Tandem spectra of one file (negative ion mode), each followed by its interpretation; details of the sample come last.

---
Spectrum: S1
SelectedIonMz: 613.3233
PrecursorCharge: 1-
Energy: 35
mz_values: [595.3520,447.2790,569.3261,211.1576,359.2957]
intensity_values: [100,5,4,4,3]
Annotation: Ion formula C31H49O12-; adduct and structure open. This scan alone may not settle the call. Much of the strong signal is not assigned to this ion. It comes off at 4176 s.

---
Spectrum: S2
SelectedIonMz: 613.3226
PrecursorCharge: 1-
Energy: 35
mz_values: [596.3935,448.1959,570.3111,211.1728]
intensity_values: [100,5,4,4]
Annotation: Ion formula C31H49O12-; adduct and structure open. This scan alone may not settle the call. Much of the strong signal is not assigned to this ion. It comes off at 4180 s.

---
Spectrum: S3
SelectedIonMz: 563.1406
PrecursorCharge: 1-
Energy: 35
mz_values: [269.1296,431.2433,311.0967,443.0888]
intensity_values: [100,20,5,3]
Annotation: Ion formula C26H27O14-; adduct and structure open. This scan alone may not settle the call. Much of the strong signal is not assigned to this ion. It comes off at 4180 s.

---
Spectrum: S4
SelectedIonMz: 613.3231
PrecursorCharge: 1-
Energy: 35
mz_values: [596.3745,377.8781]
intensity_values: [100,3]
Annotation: Ion formula C31H49O12-; adduct and structure open. This scan alone may not settle the call. Much of the strong signal is not assigned to this ion. It comes off at 4182 s.

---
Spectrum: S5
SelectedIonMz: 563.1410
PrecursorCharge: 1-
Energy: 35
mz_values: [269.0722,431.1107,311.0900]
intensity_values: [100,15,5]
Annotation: Ion formula C26H27O14-; adduct and structure open. This scan alone may not settle the call. Much of the strong signal is not assigned to this ion. It comes off at 4183 s.

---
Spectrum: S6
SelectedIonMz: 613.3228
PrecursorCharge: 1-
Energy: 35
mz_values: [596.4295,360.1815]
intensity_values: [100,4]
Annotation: Ion formula C31H49O12-; adduct and structure open. This scan alone may not settle the call. Much of the strong signal is not assigned to this ion. It comes off at 4185 s.

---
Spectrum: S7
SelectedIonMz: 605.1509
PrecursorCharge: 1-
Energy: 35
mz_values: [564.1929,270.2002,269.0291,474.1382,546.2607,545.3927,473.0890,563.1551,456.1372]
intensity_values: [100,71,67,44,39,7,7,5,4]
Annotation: Ion formula probably C28H29O15-. It comes off at 4189 s.

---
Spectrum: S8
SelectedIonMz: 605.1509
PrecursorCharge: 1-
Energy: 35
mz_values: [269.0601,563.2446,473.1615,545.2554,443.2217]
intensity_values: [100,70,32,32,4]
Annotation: Ion formula probably C28H29O15-. This scan alone may not settle the call. Much of the strong signal is not assigned to this ion. It comes off at 4191 s.

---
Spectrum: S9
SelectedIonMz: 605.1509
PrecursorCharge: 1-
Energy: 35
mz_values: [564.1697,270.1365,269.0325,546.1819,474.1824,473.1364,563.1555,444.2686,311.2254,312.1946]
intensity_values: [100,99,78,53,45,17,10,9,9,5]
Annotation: Ion formula probably C28H29O15-. This scan alone may not settle the call. Much of the strong signal is not assigned to this ion. It comes off at 4192 s.

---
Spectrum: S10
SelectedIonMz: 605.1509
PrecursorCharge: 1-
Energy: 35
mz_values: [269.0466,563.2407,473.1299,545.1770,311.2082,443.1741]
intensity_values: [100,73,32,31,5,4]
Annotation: Main product ions: 473.1299 C20H25O13-, 269.0466 C15H9O5-. Ion formula probably C28H29O15-. Confidence 0.80. It comes off at 4195 s.
Possible structures for C28H30O15 [M-H]- (probability): 6''-Acetylapiin, CC(=O)OCC1OC(Oc2cc(O)c3c(=O)cc(-c4ccc(O)cc4)oc3c2)C(OC2OCC(O)(CO)C2O)C(O)C1O: 0.05; CC(=O)OCC1OC(Oc2cc3c(c(O)c2C)C(=O)c2ccc(O)cc2C3=O)C(OC2OCC(O)C(O)C2O)C(O)C1O: 0.05; CC(=O)OC1C(Oc2cc(O)c3c(=O)cc(-c4ccc(O)cc4)oc3c2)OC(COC2OCC(O)(CO)C2O)C(O)C1O: 0.04; none of these: 0.86

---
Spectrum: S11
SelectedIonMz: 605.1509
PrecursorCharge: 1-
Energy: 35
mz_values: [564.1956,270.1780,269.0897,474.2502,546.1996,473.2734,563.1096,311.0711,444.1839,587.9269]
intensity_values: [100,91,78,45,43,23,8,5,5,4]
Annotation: Ion formula probably C28H29O15-. This scan alone may not settle the call. Much of the strong signal is not assigned to this ion. It comes off at 4196 s.

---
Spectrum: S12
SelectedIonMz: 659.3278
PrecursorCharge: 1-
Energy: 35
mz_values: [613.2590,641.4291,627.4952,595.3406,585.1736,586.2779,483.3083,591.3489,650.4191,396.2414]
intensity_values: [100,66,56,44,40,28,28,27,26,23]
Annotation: Ion formula probably C32H51O14-. Another ion of the same compound would help confirm this. Much of the strong signal is not assigned to this ion. It comes off at 4196 s.

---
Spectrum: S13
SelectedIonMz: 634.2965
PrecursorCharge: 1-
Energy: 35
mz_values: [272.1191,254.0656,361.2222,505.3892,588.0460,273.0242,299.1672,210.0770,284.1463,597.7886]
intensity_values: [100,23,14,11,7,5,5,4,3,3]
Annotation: No confident formula. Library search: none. It comes off at 4208 s.

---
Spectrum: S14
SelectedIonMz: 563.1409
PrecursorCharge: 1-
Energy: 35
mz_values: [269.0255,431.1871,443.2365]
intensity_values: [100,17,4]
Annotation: C26H27O14-; most likely C26H28O14 as [M-H]-. No structure assigned. This scan alone may not settle the call. Confidence 0.91. It comes off at 4211 s.

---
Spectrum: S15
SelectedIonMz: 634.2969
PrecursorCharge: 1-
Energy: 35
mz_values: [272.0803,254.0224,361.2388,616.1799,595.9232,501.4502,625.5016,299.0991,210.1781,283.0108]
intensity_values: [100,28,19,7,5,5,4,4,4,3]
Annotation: Formula candidates: C31H44N3O11- 0.14. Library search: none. It comes off at 4214 s.

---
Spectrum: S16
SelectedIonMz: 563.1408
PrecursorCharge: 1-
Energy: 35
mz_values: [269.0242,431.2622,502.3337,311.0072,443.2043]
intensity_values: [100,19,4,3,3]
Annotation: Ion formula C26H27O14-; adduct and structure open. This scan alone may not settle the call. Confidence 0.93. It comes off at 4214 s.

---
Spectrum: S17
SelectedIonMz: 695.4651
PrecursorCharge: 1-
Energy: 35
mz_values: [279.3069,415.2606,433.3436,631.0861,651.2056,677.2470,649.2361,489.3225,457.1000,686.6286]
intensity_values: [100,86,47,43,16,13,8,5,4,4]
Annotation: Formula candidates: C39H68O8P- 0.92. If right, neutral C39H69O8P, [M-H]-. If C39H68O8P-: fragment formulas: 433.3436 C24H50O4P-, 415.2606 C22H40O5P-, 279.3069 C20H39-. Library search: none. It comes off at 4215 s.

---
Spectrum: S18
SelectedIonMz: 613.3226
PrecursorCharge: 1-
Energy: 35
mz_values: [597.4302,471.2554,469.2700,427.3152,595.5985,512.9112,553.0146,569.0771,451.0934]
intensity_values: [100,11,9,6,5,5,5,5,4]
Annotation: Ion formula probably C31H49O12-. This scan alone may not settle the call. Much of the strong signal is not assigned to this ion. It comes off at 4215 s.

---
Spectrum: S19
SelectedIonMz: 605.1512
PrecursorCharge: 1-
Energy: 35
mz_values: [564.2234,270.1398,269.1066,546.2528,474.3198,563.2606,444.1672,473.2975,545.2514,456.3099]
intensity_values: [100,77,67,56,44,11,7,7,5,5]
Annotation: Ion formula probably C28H29O15-. This scan alone may not settle the call. Much of the strong signal is not assigned to this ion. It comes off at 4217 s.

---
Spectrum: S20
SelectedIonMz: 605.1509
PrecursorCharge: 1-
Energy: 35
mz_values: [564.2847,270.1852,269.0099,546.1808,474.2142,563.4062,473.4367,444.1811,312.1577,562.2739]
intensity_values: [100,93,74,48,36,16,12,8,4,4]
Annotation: Ion formula probably C28H29O15-. Much of the strong signal is not assigned to this ion. It comes off at 4221 s.

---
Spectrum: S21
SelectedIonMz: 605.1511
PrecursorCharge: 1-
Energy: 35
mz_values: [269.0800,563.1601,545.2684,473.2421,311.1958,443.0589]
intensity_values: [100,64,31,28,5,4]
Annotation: Ion formula probably C28H29O15-. This scan alone may not settle the call. Much of the strong signal is not assigned to this ion. It comes off at 4223 s.

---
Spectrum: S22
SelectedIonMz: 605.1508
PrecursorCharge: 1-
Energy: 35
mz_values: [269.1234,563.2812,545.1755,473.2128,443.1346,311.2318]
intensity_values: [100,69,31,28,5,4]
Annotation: Ion formula probably C28H29O15-. This scan alone may not settle the call. Much of the strong signal is not assigned to this ion. It comes off at 4227 s.

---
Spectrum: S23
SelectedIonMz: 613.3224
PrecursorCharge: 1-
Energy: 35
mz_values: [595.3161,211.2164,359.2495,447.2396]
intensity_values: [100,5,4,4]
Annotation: Ion formula C31H49O12-; adduct and structure open. This scan alone may not settle the call. It comes off at 4232 s.

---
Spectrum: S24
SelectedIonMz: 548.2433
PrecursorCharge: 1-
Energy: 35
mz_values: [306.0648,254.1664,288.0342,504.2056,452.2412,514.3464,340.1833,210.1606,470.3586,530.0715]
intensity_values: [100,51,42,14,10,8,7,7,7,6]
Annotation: Formula candidates: C27H38N3O7S- 0.24. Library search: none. It comes off at 4234 s.

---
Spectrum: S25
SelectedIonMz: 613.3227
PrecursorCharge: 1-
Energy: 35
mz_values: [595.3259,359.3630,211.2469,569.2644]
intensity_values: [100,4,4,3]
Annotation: Ion formula C31H49O12-; adduct and structure open. This scan alone may not settle the call. Much of the strong signal is not assigned to this ion. It comes off at 4236 s.

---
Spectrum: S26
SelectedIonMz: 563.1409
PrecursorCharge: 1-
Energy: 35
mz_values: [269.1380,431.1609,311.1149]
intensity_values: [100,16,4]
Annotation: Ion formula C26H27O14-; adduct and structure open. This scan alone may not settle the call. It comes off at 4255 s.

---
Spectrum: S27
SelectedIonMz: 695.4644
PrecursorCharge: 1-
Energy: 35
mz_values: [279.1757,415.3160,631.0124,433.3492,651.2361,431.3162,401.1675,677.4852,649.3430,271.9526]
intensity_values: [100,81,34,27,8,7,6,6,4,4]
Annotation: Ion formula probably C39H68O8P-. This scan alone may not settle the call. It comes off at 4256 s.

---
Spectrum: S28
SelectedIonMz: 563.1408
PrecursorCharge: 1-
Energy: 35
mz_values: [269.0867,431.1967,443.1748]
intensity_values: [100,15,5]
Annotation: C26H27O14-; most likely C26H28O14 as [M-H]-. No structure assigned. This scan alone may not settle the call. Confidence 0.87. It comes off at 4258 s.
Possible structures for C26H28O14 [M-H]- (probability): Apiin, O=c1cc(-c2ccc(O)cc2)oc2cc(OC3OC(CO)C(O)C(O)C3OC3OCC(O)(CO)C3O)cc(O)c12: 0.16; none of these: 0.84

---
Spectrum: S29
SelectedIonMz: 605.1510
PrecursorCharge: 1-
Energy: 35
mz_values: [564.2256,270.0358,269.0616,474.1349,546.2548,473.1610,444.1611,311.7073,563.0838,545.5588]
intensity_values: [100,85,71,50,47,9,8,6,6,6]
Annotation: Ion formula probably C28H29O15-. This scan alone may not settle the call. It comes off at 4259 s.

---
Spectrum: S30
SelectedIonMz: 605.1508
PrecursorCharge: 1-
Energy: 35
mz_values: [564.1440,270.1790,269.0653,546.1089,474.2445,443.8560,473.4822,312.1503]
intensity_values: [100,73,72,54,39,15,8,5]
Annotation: Ion formula probably C28H29O15-. Much of the strong signal is not assigned to this ion. It comes off at 4261 s.

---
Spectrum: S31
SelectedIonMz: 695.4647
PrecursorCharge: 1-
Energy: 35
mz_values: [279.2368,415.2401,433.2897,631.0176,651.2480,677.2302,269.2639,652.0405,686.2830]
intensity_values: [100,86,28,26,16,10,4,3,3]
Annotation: Ion formula probably C39H68O8P-. Much of the strong signal is not assigned to this ion. It comes off at 4261 s.

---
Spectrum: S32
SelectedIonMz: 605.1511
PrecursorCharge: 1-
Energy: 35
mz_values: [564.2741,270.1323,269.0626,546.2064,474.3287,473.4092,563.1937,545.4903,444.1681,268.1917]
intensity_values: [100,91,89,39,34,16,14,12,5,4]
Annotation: Ion formula probably C28H29O15-. Much of the strong signal is not assigned to this ion. It comes off at 4264 s.

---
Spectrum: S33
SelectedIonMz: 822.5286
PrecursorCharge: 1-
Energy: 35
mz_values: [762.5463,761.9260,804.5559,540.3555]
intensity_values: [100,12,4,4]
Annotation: Ion formula probably C45H77NO10P-. Confidence 0.51. It comes off at 4264 s.

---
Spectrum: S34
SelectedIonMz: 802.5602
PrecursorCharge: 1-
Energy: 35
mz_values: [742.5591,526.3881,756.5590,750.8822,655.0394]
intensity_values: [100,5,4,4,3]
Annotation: Ion formula C43H81NO10P-; adduct and structure open. It comes off at 4265 s.

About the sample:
Listed for the study as a whole: Petroselinum crispum, blank sample
Mass spectrometer: LTQ-FT (Thermo Fisher Scientific)
Sample metadata: organism: Petroselinum crispum; cultivar: Paramount; tissue: shoot; treatment: greenhouse grown, 34S labeled
Study: LC-MS analysis of parsley
